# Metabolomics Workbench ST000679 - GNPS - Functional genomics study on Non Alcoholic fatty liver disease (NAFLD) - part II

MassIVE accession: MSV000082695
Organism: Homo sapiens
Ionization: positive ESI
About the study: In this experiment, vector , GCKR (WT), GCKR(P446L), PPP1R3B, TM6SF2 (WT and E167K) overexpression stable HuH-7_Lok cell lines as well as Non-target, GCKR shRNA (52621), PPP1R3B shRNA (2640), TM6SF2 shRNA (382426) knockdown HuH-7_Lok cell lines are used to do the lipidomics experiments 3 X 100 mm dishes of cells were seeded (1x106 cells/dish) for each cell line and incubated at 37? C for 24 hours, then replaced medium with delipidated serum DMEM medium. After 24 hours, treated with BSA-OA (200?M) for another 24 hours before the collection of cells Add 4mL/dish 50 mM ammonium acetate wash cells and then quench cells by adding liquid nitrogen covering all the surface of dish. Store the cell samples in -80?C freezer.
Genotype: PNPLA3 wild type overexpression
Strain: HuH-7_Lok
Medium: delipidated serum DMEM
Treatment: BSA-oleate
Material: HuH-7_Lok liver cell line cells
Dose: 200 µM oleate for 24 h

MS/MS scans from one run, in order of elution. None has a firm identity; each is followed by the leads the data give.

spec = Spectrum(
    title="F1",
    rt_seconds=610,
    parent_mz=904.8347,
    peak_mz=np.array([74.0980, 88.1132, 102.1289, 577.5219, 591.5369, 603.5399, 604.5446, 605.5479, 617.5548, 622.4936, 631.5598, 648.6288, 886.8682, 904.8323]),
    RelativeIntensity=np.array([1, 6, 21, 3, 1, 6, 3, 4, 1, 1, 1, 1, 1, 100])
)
Ion formula probably C57H110NO6+. A better scan would help confirm this.

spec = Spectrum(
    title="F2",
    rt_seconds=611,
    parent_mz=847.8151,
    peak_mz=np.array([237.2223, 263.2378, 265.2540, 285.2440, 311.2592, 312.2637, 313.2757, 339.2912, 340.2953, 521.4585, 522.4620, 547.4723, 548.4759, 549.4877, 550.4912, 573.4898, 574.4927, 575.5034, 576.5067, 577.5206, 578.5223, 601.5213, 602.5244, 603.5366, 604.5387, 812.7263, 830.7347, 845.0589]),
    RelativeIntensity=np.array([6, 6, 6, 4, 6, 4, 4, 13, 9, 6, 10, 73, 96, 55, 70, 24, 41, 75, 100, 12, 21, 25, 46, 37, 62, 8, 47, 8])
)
Ion formula probably C55H107O5+. A better scan would help confirm this.

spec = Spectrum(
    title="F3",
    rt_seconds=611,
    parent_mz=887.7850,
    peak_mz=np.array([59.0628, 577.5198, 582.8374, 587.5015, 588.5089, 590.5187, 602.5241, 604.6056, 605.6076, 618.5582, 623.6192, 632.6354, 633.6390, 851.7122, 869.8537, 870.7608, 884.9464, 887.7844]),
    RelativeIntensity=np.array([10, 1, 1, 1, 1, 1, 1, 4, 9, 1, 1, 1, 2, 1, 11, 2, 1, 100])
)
Composition C55H103N2O6+; not identified further. This ion alone may not settle the call.

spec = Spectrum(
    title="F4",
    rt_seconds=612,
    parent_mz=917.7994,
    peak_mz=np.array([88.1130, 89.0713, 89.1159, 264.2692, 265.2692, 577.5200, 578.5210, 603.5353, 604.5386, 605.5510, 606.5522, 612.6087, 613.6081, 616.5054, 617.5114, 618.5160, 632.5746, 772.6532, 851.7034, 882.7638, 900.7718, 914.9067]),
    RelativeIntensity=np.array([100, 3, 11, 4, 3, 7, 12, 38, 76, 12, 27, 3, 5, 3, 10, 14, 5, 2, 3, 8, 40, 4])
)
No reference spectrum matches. No formula scored well. Neutral losses: NH3 to 900.7718. Small ions: 88.1130 C5H14N+.

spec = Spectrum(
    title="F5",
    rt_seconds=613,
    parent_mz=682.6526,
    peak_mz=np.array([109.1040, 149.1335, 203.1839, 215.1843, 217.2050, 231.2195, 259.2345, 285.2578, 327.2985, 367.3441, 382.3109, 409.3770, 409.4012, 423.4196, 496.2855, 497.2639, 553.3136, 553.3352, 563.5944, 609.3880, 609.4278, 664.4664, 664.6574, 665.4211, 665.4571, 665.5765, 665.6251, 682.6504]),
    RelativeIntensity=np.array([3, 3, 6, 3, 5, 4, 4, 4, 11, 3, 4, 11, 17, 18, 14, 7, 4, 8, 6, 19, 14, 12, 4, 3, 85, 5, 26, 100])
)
Ion formula probably C46H84NO2+.

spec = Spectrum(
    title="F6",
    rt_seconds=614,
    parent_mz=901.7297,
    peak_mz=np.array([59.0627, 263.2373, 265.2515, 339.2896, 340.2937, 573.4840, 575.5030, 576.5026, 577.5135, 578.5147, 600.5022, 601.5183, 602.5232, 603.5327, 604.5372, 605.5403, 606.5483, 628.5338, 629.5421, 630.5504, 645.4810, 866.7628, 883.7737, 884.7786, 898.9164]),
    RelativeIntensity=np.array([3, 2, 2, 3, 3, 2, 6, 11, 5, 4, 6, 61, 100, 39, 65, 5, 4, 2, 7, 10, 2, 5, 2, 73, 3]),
    ion=["", "", "", "", "", "", "", "", "C35H70NaO4+", "", "", "", "", "", "", "", "", "", "", "", "", "", "", "", ""]
)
Ion formula probably C57H98NaO6+.

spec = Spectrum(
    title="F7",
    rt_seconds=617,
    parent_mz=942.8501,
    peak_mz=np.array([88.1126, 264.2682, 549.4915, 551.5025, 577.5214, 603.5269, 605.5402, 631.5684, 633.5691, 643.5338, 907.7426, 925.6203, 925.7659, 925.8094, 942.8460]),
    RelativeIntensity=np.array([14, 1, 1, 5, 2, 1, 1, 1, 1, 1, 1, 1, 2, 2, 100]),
    ion=["", "C18H34N+", "", "C35H67O4+", "C37H69O4+", "", "", "C41H75O4+", "", "", "", "", "", "", "precursor"]
)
Ion formula probably C60H112NO6+.

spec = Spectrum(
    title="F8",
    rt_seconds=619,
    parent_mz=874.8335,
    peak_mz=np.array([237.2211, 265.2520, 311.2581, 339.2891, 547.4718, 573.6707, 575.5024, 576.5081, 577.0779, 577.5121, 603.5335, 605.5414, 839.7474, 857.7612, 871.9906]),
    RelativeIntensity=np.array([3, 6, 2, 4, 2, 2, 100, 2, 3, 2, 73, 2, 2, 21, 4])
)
Ion formula probably C57H109O5+.

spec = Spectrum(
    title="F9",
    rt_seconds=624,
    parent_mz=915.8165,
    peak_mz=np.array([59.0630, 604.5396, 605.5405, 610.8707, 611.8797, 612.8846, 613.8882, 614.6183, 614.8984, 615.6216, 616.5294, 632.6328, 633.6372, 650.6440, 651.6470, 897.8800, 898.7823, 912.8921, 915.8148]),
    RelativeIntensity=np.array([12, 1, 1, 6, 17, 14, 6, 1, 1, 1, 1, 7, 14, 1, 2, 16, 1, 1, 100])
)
Ion formula probably C57H107N2O6+. This ion alone may not settle the call.

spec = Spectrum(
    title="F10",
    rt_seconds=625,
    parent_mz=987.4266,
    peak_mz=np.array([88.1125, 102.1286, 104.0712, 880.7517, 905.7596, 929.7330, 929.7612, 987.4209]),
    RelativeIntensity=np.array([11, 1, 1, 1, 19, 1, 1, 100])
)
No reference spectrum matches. No formula scored well. Small ions: 102.1286 C6H16N+, 88.1125 C5H14N+.

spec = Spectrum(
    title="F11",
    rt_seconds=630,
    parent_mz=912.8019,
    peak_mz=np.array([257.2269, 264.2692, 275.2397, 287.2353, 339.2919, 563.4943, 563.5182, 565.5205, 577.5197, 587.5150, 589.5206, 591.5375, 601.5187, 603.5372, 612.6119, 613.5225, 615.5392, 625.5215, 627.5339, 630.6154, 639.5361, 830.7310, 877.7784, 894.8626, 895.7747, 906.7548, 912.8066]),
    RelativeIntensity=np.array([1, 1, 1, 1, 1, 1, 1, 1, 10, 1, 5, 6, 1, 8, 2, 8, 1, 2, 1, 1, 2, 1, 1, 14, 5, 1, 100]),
    ion=["", "C18H34N+", "", "", "C24H37N+•", "", "C40H67O+", "C36H69O4+", "C37H69O4+", "", "C38H69O4+", "", "C39H69O4+", "C39H71O4+", "", "C40H69O4+", "", "C41H69O4+", "C41H71O4+", "C42H80NO2+", "C42H71O4+", "", "", "", "C58H103O6+", "", "precursor"]
)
Composition C58H106NO6+; not identified further.

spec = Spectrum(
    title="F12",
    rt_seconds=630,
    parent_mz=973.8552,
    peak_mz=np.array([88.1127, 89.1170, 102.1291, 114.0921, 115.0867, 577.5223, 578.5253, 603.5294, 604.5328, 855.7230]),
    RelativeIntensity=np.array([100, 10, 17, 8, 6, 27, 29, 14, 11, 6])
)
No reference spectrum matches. No formula scored well. Small ions: 115.0867 C5H11N2O+, 114.0921 C6H12NO+, 88.1127 C5H14N+.

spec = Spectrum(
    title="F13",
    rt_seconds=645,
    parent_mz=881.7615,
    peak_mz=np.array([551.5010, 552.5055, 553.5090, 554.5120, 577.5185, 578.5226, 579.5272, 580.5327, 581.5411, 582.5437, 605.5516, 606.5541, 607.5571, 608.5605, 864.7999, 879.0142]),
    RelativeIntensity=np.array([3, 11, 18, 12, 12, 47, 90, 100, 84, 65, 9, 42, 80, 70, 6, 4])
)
Ion formula probably C55H102NaO6+. This ion alone may not settle the call.

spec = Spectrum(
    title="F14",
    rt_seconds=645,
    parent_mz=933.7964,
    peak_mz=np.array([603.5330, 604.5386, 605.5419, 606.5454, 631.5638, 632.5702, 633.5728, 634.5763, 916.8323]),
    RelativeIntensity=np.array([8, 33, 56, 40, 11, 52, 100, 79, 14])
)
Ion formula probably C61H105O6+.

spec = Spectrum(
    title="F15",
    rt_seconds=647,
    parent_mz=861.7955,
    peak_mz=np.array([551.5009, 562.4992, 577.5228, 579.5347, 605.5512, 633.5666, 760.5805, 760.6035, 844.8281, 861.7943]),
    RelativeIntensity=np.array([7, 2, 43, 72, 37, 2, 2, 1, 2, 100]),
    ion=["C35H67O4+", "", "", "C37H71O4+", "C39H73O4+", "", "", "", "", "precursor"]
)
Ion formula probably C55H105O6+.

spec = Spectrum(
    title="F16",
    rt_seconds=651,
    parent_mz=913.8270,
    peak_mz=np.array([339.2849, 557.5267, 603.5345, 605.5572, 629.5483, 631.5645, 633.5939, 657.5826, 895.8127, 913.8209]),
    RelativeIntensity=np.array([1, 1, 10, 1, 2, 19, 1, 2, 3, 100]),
    ion=["", "", "", "", "C39H74NaO4+", "", "", "C41H78NaO4+", "C57H108NaO5+", "precursor"]
)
Ion formula probably C57H110NaO6+.

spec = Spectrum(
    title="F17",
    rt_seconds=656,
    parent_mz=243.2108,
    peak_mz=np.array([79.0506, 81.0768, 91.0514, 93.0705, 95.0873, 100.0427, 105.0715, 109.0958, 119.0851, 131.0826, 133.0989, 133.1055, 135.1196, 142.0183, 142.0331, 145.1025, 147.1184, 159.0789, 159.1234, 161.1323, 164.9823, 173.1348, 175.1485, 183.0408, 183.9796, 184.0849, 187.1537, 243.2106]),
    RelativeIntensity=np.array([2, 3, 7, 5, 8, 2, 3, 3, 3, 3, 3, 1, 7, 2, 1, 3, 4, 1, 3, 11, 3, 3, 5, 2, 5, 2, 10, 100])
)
Ion formula probably C18H27+. Possibly formed in the source.

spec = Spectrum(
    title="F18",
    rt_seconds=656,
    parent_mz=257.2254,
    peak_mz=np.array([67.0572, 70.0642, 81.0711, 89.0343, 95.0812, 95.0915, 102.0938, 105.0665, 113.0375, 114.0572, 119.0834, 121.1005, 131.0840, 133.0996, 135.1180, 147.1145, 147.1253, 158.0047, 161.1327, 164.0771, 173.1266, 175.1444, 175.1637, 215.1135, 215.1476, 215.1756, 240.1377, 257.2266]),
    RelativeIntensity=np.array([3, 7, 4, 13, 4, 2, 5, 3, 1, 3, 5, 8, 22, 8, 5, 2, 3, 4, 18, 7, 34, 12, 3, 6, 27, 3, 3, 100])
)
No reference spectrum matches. No formula scored well. Small ions: 161.1327 C12H17+, 121.1005 C9H13+.

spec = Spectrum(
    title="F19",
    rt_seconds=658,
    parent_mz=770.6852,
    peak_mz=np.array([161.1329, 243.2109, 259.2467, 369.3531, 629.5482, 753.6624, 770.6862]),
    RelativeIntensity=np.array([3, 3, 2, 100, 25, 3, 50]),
    ion=["", "", "", "C27H45+", "", "", "precursor"]
)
A weak lead: CE 26:6, C53H84O2, [M+NH4]+.
